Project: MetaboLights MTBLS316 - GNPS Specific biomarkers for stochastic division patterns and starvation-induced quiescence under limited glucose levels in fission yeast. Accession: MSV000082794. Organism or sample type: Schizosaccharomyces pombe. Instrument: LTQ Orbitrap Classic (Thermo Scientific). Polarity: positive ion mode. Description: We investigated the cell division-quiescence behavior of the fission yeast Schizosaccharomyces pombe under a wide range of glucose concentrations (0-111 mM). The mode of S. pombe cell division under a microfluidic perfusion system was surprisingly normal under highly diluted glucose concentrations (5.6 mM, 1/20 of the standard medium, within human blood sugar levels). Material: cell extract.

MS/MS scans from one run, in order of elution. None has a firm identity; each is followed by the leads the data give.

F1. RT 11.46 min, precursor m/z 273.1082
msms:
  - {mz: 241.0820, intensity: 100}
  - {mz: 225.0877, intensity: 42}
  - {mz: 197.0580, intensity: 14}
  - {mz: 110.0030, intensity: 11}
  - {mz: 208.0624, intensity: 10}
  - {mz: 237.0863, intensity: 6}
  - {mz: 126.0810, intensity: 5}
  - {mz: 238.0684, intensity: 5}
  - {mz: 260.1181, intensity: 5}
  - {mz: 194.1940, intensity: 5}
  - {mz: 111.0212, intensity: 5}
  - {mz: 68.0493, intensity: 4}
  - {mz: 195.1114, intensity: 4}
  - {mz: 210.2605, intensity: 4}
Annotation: Neutral losses: CH4O to 241.0820. Formula: undetermined. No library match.

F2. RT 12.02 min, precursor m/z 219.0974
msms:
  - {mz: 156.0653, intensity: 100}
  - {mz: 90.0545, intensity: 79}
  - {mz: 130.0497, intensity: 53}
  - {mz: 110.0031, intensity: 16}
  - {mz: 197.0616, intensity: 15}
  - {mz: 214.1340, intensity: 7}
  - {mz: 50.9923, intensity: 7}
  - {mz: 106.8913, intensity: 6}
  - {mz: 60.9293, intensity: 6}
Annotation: Tentatively CC(NC(=O)CCC(N)C(=O)O)C(=O)O or a related isomer (C8H14N2O5, [M+H]+). Class: Carboxylic acids and derivatives. (p = 0.60).
Peaks: 156.0653 C7H10NO3+ (loss of CH5NO2); 130.0497 C5H8NO3+ (loss of C3H7NO2); 90.0545 C3H8NO2+
Chance of each structure for C8H14N2O5 [M+H]+: CC(NC(=O)CCC(N)C(=O)O)C(=O)O: 37%; none of these: 63%

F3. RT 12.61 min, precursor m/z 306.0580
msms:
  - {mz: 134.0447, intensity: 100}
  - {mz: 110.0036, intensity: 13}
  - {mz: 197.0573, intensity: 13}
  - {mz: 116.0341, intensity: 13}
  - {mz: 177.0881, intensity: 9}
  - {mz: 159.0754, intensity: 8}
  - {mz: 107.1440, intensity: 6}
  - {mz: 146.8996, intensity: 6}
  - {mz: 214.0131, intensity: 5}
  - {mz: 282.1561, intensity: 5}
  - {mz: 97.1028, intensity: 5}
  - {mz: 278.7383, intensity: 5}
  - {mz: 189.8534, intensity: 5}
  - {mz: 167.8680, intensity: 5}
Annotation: Small ions: 159.0754 C6H11N2O3+, 116.0341 C4H6NO3+. Formula candidates: C12H11F3NO5+ (score 0.15, explains 51%). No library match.
